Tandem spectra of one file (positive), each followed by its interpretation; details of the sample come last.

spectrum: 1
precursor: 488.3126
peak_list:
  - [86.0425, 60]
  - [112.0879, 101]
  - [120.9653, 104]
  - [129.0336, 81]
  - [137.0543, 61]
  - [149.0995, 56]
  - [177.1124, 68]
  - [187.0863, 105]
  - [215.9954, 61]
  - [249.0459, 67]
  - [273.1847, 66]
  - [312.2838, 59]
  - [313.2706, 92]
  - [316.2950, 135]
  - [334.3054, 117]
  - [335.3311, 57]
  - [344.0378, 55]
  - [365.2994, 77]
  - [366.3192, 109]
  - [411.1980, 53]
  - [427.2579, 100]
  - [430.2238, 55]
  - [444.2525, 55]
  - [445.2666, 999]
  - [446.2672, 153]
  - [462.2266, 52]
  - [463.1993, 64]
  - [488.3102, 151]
Tentatively the lipid LPE O-18:1 (C23H48NO6P, [M+Na]+). A better scan would help confirm this. RT 420 s.
Fragment ions: 129.0336: C9H5O+ | 313.2706: C19H37O3+ (loss of C4H11NNaO3P) | 316.2950: C20H39NNa+ (loss of C3H9O6P) | 334.3054: C20H41NNaO+ (loss of C3H7O5P) | 335.3311: C21H44NaO+ (loss of C2H4NO5P) | 365.2994: C21H42NaO3+ (loss of C2H6NO3P) | 427.2579: C21H41NaO5P+ (loss of C2H7NO) | 444.2525: C20H40NNaO6P+ (loss of C3H8) | 445.2666: C21H43NaO6P+ (loss of C2H5N) | 488.3102: precursor

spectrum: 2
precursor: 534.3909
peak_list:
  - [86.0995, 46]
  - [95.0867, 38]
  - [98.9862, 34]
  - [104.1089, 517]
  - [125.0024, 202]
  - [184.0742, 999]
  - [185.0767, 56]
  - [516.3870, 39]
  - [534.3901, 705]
Likely formula C28H56NO6P ([M+H]+, ion C28H57NO6P+). Likely class: Glycerophospholipids. RT 433 s.

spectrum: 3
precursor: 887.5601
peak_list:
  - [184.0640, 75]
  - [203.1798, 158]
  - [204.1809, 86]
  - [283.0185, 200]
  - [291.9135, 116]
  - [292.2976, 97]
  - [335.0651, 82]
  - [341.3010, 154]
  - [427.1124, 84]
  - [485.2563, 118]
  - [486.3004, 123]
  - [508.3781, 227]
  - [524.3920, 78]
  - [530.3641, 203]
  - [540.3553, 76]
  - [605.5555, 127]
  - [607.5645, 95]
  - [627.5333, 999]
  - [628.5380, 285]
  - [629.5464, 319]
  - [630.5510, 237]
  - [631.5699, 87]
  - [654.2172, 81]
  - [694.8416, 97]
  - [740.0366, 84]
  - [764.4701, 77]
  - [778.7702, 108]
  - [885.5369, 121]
Probably PI 38:4, C47H83O13P, as [M+H]+. RT 423 s.
Fragment ions: 203.1798: C15H23+ | 605.5555: C39H73O4+ | 631.5699: C41H75O4+

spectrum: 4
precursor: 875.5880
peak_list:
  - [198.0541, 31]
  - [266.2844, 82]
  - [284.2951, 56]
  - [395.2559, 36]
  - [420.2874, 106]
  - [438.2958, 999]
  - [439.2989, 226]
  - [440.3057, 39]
Tentatively the lipid LPE O-16:1 (C21H44NO6P, [2M+H]+). This ion alone may not settle the call. RT 414 s.
Fragment ions: 266.2844: C18H36N+ | 284.2951: C18H38NO+

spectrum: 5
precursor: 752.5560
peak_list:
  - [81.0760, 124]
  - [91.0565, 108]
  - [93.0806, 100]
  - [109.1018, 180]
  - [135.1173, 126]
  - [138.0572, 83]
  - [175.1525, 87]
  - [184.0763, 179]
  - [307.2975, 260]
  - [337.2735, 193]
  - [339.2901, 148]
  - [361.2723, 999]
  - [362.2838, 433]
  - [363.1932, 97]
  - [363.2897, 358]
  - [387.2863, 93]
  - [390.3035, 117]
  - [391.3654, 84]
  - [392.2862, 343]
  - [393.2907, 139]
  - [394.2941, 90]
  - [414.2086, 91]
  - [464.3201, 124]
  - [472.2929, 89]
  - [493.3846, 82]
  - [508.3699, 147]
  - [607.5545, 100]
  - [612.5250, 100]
Best ion formula, uncertain: C43H79NO7P+. RT 423 s.
Fragment ions: 109.1018: C8H13+ | 135.1173: C10H15+ | 307.2975: C21H39O+ | 337.2735: C21H37O3+ | 339.2901: C21H39O3+ | 361.2723: C23H37O3+ | 363.2897: C23H39O3+ | 387.2863: C25H39O3+ | 390.3035: C24H40NO3+ | 394.2941: C23H40NO4+ | 414.2086: C20H33NO6P+

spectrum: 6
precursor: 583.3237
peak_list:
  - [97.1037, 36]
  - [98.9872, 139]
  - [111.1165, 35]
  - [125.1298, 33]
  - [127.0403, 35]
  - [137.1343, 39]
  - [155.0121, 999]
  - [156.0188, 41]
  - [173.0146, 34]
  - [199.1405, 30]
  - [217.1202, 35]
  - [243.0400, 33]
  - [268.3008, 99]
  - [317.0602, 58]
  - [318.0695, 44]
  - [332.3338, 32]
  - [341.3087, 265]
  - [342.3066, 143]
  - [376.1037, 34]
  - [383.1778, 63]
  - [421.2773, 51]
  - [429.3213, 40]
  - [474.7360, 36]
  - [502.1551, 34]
Probably LPI 18:0, C27H53O12P, as [M+H-H2O]+. RT 433 s.
Fragment ions: 341.3087: C21H41O3+ | 421.2773: C21H41O8+ (loss of C6H11O3P) | 429.3213: C24H45O6+ (loss of C3H7O5P)

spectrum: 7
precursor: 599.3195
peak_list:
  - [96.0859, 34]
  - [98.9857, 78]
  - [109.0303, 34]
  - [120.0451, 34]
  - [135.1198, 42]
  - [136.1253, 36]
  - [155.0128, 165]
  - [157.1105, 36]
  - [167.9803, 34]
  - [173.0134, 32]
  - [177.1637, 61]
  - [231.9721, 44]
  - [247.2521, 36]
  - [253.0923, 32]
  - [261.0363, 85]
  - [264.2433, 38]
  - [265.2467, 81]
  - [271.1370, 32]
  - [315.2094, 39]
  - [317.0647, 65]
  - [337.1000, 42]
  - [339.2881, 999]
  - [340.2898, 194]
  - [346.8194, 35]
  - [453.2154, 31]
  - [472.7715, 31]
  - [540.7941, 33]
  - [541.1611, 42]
Probably LPI 18:1, C27H51O12P, as [M+H]+. RT 402 s.
Fragment ions: 98.9857: H4O4P+ | 177.1637: C13H21+ | 339.2881: C21H39O3+

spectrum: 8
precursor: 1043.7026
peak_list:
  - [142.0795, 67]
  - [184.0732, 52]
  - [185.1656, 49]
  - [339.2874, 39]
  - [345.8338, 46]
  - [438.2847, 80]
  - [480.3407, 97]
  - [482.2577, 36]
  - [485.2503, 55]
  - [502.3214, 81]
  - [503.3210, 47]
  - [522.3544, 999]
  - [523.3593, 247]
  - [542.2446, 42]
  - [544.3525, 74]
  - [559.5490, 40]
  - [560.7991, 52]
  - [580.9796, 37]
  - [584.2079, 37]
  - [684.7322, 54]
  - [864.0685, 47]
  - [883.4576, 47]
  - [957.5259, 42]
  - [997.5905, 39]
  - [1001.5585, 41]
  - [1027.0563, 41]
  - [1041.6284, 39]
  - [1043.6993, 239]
Ion formula C52H105N2O14P2+; adduct and structure open. A better scan would help confirm this. Some main peaks are unassigned, so the spectrum may be mixed. RT 416 s.

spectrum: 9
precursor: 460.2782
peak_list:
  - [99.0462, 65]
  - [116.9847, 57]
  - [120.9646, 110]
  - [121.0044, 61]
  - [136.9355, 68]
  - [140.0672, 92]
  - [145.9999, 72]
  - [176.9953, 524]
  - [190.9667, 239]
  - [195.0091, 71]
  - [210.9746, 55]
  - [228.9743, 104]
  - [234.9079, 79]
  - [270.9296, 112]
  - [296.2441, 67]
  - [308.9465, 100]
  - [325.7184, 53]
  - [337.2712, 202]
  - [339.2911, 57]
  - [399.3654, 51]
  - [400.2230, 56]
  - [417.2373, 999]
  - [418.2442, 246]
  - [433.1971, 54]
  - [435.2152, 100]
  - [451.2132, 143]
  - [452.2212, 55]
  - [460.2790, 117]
Tentatively the lipid LPE O-16:1 (C21H44NO6P, [M+Na]+). RT 413 s.
Fragment ions: 140.0672: C5H11NNaO2+ | 145.9999: C4H5NO3P+ | 337.2712: C19H38NaO3+ (loss of C2H6NO3P) | 339.2911: C19H40NaO3+ (loss of C2H4NO3P) | 400.2230: C18H36NNaO5P+ (loss of C3H8O) | 417.2373: C19H39NaO6P+ (loss of C2H5N) | 460.2790: precursor

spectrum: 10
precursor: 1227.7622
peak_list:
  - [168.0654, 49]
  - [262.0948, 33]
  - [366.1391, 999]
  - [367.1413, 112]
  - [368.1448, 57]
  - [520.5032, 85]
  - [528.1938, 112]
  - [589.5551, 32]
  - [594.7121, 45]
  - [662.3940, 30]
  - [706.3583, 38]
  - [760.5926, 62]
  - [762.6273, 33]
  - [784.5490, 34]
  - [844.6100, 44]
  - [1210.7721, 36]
Best ion formula, uncertain: C60H111N2O23+. RT 420 s.
Fragment ions: 168.0654: C8H10NO3+ | 366.1391: C14H24NO10+ | 368.1448: C28H18N+ | 760.5926: C42H82NO10+ | 844.6100: C46H86NO12+
Structure candidates for C60H110N2O23 [M+H]+, most likely first: Gb4Cer d18:1/16:0, CCCCCCCCCCCCCC=CC(O)C(COC1OC(CO)C(OC2OC(CO)C(OC3OC(CO)C(O)C(OC4OC(CO)C(O)C(O)C4NC(C)=O)C3O)C(O)C2O)C(O)C1O)NC(=O)CCCCCCCCCCCCCCC: 0.10 | GA1 d18:1/16:0, CCCCCCCCCCCCCC=CC(O)C(COC1OC(CO)C(OC2OC(CO)C(OC3OC(CO)C(O)C(OC4OC(CO)C(O)C(O)C4O)C3NC(C)=O)C(O)C2O)C(O)C1O)NC(=O)CCCCCCCCCCCCCCC: 0.08 | GA1 d20:0/14:1, CCCCC=CCCCCCCCC(=O)NC(COC1OC(CO)C(OC2OC(CO)C(OC3OC(CO)C(O)C(OC4OC(CO)C(O)C(O)C4O)C3NC(C)=O)C(O)C2O)C(O)C1O)C(O)CCCCCCCCCCCCCCCCC: 0.05 | GA1 d18:0/32:6, CCCCCCCCCC=CCCCCC(=O)NC(COC1OC(CO)C(OC2OC(CO)C(OC3OC(CO)C(O)C(OC4OC(CO)C(O)C(O)C4O)C3NC(C)=O)C(O)C2O)C(O)C1O)C(O)CCCCCCCCCCCCCCC: 0.04 | GA1 d18:0/28:5, CCCCCCC=CCCCCCCCC(=O)NC(COC1OC(CO)C(OC2OC(CO)C(OC3OC(CO)C(O)C(OC4OC(CO)C(O)C(O)C4O)C3NC(C)=O)C(O)C2O)C(O)C1O)C(O)CCCCCCCCCCCCCCC: 0.04 | none of these: 0.69

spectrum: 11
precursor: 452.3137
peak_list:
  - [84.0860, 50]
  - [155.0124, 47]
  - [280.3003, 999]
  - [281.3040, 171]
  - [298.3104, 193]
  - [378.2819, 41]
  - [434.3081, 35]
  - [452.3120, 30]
Tentatively the lipid LPE O-17:1 (C22H46NO6P, [M+H]+). A better scan would help confirm this. RT 428 s.
Fragment ions: 280.3003: C19H38N+ (loss of C3H9O6P) | 298.3104: C19H40NO+ (loss of C3H7O5P) | 452.3120: precursor

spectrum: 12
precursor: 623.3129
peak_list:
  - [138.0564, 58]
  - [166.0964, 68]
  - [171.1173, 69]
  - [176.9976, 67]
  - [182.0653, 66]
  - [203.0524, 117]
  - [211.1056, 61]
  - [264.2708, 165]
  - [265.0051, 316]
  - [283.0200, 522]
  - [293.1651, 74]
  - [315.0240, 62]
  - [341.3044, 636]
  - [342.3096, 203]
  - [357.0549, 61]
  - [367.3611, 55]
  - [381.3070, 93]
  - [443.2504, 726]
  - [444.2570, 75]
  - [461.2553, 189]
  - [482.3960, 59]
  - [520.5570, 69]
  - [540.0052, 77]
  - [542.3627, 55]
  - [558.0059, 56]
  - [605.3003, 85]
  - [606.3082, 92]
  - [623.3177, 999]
Ion formula C27H53NaO12P+; adduct and structure open. Likely class: Glycerophospholipids. RT 432 s.
Fragment ions: 171.1173: C13H15+ | 203.0524: C6H12NaO6+ | 341.3044: C21H41O3+ | 367.3611: C24H47O2+ | 605.3003: C27H51NaO11P+ (loss of H2O) | 623.3177: precursor

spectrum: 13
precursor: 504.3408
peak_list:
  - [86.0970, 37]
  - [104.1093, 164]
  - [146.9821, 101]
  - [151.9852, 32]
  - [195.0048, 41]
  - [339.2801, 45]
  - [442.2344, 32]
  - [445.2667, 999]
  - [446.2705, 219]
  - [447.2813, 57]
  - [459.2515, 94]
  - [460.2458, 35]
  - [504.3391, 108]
Likely formula C24H52NO6P ([M+Na]+, ion C24H52NNaO6P+). Likely class: Glycerophospholipids. RT 413 s.
Fragment ions: 146.9821: C2H5NaO4P+ | 445.2667: C21H43NaO6P+ (loss of C3H9N) | 447.2813: C21H45NaO6P+ (loss of C3H7N) | 504.3391: precursor

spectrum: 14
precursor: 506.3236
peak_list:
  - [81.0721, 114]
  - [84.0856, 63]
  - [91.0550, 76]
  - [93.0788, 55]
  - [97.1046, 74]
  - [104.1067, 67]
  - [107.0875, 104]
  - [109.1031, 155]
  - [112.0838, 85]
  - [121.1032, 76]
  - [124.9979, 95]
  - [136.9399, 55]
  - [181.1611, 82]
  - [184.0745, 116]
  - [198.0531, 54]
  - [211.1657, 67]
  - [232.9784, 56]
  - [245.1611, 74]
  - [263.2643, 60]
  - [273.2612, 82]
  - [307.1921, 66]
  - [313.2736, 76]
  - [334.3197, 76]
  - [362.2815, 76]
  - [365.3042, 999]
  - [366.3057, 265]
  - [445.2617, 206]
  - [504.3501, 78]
Best ion formula, uncertain: C25H49NO7P+. Likely class: Glycerophospholipids. RT 417 s.
Fragment ions: 91.0550: C7H7+ | 104.1067: C5H14NO+ | 107.0875: C8H11+ | 109.1031: C8H13+ | 313.2736: C19H37O3+ (loss of C6H12NO4P) | 362.2815: C19H41NO3P+ (loss of C6H8O4) | 365.3042: C23H41O3+ (loss of C2H8NO4P)

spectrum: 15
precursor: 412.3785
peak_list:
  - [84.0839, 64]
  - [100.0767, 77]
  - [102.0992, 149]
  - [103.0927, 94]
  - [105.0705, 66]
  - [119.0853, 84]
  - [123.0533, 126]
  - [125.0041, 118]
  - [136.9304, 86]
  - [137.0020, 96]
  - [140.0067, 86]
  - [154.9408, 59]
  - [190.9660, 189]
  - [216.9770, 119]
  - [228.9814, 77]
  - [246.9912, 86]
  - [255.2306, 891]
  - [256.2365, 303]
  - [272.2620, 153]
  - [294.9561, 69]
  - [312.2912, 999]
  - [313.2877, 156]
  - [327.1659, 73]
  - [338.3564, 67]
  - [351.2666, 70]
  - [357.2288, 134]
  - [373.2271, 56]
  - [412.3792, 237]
Best ion formula, uncertain: C25H50NO3+. RT 427 s.
Fragment ions: 100.0767: C5H10NO+ | 105.0705: C8H9+ | 119.0853: C9H11+ | 255.2306: C16H31O2+ (loss of C9H19NO) | 312.2912: C19H38NO2+ (loss of C6H12O) | 313.2877: C23H37+ (loss of C2H13NO3) | 412.3792: precursor

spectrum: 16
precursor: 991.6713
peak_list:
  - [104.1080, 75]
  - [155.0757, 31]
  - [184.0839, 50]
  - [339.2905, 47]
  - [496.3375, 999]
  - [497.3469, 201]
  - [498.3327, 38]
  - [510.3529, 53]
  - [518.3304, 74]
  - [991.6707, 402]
Ion formula C48H101N2O14P2+; adduct and structure open. A better scan would help confirm this. RT 406 s.
Fragment ions: 104.1080: C5H14NO+ | 991.6707: precursor

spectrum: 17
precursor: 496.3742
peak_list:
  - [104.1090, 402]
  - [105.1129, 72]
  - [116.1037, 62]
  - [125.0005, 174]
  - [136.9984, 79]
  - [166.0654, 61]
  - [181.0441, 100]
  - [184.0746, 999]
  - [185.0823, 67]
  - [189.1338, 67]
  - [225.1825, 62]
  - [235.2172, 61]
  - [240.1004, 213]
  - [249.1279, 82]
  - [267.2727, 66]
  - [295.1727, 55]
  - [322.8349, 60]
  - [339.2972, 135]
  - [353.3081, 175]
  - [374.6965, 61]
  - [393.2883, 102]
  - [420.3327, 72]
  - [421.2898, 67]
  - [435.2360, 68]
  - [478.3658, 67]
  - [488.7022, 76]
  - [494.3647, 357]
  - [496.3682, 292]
Likely formula C25H54NO6P ([M+H]+, ion C25H55NO6P+). Likely class: Glycerophospholipids. RT 429 s.
Fragment ions: 125.0005: C2H6O4P+ | 136.9984: C3H6O4P+ | 225.1825: C14H25O2+ | 353.3081: C22H41O3+ (loss of C3H14NO3P) | 478.3658: C25H53NO5P+ (loss of H2O)

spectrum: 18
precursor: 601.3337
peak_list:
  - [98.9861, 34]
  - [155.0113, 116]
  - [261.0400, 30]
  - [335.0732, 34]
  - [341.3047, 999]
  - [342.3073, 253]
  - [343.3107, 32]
Probably LPI 18:0, C27H53O12P, as [M+H]+. RT 433 s.
Fragment ions: 341.3047: C21H41O3+

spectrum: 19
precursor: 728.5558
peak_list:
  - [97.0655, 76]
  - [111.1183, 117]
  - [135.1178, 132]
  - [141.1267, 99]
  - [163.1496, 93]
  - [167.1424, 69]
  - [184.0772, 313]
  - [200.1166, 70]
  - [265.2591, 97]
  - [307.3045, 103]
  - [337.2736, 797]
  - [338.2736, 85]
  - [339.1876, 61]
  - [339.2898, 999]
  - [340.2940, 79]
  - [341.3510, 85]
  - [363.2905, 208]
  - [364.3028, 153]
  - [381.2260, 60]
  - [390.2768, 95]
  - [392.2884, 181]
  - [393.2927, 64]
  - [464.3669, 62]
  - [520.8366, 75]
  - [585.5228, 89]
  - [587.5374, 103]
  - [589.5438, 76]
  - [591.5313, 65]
Best ion formula, uncertain: C41H79NO7P+. RT 420 s.
Fragment ions: 97.0655: C6H9O+ | 111.1183: C8H15+ | 135.1178: C10H15+ | 141.1267: C9H17O+ | 163.1496: C12H19+ | 167.1424: C11H19O+ | 337.2736: C21H37O3+ | 339.2898: C21H39O3+ | 363.2905: C23H39O3+ | 392.2884: C20H43NO4P+ | 587.5374: C39H71O3+ (loss of C2H8NO4P)

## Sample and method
Source: Homo sapiens
MS platform: maXis
Extract: ethyl acetate and methanol
Material: sputum
Clinical group: cystic fibrosis
Method: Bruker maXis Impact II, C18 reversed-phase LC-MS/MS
Title: Longitudinal CF Sputum Samples
